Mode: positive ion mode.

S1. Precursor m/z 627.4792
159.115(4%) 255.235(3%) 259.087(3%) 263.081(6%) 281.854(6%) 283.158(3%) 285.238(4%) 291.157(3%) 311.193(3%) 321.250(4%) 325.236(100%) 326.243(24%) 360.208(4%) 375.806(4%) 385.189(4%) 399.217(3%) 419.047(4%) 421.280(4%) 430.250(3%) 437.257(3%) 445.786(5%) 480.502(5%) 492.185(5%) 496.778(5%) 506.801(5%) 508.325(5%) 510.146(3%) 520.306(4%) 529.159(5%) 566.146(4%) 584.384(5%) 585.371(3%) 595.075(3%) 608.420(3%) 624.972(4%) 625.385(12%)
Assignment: Probably MG 14:0, C17H34O4, as [2M+Na]+. Another ion of the same compound would help confirm this. Retention time: 6.5 min.

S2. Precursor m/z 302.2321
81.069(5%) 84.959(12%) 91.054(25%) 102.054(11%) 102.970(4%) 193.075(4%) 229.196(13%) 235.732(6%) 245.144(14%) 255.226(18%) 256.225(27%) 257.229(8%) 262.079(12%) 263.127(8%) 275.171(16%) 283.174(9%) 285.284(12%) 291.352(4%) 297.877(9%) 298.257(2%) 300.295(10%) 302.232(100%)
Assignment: Neutral losses: CH2O2 to 256.225. Fragments with one fitting formula: 102.054 C4H8NO2+. No formula scored well. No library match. Retention time: 5.9 min.

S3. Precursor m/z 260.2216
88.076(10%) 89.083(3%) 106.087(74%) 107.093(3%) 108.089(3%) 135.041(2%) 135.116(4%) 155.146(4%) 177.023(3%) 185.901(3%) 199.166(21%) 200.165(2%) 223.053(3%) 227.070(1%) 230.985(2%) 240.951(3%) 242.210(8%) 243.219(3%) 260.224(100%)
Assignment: Neutral losses: H2O to 242.210. [M+H]+ of C14H29NO3, probably N,N-bis(2-hydroxyethyl)decanamide, CCCCCCCCCC(=O)N(CCO)CCO. Class: Fatty Acyls. Retention time: 4.5 min.
Ranked candidates for C14H29NO3 [M+H]+: N,N-bis(2-hydroxyethyl)decanamide, CCCCCCCCCC(=O)N(CCO)CCO 75%; something else 25%

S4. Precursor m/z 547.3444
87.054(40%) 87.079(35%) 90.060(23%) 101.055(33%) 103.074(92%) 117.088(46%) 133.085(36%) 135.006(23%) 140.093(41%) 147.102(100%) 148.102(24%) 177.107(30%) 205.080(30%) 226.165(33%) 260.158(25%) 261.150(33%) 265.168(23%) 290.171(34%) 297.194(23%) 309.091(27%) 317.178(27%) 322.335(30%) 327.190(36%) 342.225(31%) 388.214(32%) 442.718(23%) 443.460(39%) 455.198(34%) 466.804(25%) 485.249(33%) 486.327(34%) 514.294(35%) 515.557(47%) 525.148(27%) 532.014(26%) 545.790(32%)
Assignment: Fragments with one fitting formula: 87.054 C3H7N2O+. No formula scored well. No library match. Retention time: 4.5 min.

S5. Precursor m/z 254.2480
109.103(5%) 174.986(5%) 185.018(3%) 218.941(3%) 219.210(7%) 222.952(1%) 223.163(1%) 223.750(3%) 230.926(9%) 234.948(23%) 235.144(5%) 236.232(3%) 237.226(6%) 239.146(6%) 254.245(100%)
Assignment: Neutral losses: H2O + NH3 to 219.210. Best ion formula, uncertain: C16H32NO+. Another ion of the same compound would help confirm this. Retention time: 4.9 min.

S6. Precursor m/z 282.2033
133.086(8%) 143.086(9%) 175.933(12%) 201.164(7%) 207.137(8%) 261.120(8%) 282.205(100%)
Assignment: The ion is C14H29NNaO3+. Another ion of the same compound would help confirm this. Retention time: 4.5 min.

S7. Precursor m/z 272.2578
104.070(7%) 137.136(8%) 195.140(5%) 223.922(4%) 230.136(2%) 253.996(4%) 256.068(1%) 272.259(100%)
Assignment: Best ion formula, uncertain: C16H34NO2+. Retention time: 5.5 min.

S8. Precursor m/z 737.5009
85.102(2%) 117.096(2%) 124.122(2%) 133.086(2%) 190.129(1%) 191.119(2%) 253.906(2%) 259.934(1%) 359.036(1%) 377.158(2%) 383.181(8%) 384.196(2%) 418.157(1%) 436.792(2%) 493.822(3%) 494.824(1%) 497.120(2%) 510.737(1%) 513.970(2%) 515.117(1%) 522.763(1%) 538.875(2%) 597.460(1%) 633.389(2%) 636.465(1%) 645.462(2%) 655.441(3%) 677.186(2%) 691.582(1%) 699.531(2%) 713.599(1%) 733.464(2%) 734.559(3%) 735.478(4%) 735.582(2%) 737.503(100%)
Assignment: Best ion formula, uncertain: C36H74NaO13+. Another ion of the same compound would help confirm this. Retention time: 6.6 min.

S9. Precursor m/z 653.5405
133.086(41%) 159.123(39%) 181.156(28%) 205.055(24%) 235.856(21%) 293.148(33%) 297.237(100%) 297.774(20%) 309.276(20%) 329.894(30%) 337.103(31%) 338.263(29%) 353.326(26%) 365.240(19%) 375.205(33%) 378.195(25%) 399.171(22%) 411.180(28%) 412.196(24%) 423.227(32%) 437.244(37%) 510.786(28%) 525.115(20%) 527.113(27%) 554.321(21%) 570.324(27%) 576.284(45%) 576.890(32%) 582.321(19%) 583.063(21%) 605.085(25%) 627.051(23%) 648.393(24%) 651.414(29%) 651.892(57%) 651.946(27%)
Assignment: The ion is C36H74N2NaO6+. Another ion of the same compound would help confirm this. Much of the strong signal is not assigned to this ion. Retention time: 6.0 min.

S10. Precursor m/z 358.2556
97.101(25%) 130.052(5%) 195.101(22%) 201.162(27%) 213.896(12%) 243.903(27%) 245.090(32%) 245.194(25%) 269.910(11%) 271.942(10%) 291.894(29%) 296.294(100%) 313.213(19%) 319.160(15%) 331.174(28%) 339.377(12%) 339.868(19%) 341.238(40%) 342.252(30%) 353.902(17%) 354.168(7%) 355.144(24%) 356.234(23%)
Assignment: Best ion formula, uncertain: C19H36NO5+. This scan alone may not settle the call. Much of the strong signal is not assigned to this ion. Retention time: 5.9 min.

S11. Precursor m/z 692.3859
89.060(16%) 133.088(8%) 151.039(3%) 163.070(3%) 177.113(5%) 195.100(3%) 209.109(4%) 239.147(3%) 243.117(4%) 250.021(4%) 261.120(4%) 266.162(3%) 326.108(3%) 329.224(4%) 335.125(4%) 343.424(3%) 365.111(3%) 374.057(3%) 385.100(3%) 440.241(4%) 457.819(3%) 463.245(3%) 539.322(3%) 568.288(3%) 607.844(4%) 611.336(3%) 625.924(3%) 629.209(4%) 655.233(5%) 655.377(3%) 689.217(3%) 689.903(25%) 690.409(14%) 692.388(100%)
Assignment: Best ion formula, uncertain: C31H59NNaO14+. Another ion of the same compound would help confirm this. Retention time: 3.7 min.

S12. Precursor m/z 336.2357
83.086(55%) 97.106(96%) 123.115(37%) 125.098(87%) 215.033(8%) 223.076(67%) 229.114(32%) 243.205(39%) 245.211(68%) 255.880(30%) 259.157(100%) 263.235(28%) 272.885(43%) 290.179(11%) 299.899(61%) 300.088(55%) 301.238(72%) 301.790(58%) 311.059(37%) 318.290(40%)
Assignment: Fragments with one fitting formula: 125.098 C8H13O+, 83.086 C6H11+. No formula scored well. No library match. Retention time: 5.6 min.

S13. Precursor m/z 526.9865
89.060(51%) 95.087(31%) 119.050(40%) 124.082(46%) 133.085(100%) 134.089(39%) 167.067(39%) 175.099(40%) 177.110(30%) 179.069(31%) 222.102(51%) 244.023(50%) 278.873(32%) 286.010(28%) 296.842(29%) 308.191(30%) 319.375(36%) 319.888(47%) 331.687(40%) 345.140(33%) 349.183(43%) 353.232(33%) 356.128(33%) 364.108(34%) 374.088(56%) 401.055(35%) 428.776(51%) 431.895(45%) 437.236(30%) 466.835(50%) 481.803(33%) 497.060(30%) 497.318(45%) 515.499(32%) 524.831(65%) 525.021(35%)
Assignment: Fragments with one fitting formula: 95.087 C7H11+, 89.060 C4H9O2+. Possible markers: 89.060 (polyethylene glycol unit). No formula scored well. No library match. Retention time: 3.8 min.

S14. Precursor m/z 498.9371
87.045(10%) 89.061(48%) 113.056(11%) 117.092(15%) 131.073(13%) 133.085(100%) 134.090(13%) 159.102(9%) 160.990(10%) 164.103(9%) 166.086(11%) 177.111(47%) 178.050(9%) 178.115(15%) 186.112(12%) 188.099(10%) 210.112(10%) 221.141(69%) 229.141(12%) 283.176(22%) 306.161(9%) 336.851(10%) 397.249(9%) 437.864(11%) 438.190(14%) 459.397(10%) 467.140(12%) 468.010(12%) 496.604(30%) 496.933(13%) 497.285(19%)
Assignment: Fragments with one fitting formula: 89.061 C4H9O2+, 87.045 C4H7O2+. Possible markers: 89.061 (polyethylene glycol unit). No formula scored well. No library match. Retention time: 3.8 min.

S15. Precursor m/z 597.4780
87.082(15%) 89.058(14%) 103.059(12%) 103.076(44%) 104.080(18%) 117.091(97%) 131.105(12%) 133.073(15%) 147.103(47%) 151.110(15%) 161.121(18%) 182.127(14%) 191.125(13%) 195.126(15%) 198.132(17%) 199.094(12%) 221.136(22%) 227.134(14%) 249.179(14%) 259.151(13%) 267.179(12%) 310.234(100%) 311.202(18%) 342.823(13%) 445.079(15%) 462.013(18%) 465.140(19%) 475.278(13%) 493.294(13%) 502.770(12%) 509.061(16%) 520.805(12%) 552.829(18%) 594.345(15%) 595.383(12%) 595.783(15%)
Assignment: Fragments with one fitting formula: 89.058 C4H9O2+, 87.082 C5H11O+. No formula scored well. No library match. Retention time: 5.3 min.

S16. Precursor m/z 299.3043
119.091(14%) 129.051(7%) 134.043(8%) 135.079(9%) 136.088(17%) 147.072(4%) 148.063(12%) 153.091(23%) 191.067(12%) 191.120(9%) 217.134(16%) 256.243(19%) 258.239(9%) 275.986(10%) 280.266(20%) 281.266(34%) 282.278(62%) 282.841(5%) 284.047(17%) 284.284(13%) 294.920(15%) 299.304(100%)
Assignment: Neutral losses: NH3 to 282.278. The ion is C18H39N2O+. This scan alone may not settle the call. Retention time: 5.2 min.

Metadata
Sample origin: Homo sapiens
Acquired on: maXis
Preparation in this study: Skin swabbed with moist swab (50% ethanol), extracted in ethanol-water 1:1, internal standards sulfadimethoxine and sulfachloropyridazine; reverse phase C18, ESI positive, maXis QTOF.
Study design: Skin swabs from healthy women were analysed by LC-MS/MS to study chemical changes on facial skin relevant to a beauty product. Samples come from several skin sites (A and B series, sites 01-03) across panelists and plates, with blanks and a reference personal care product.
Method: C18 reverse phase, ESI positive, maXis
Extract: ethanol-water 1:1
Material: facial skin swab
Clinical group: healthy
Title: Shiseido skin samples
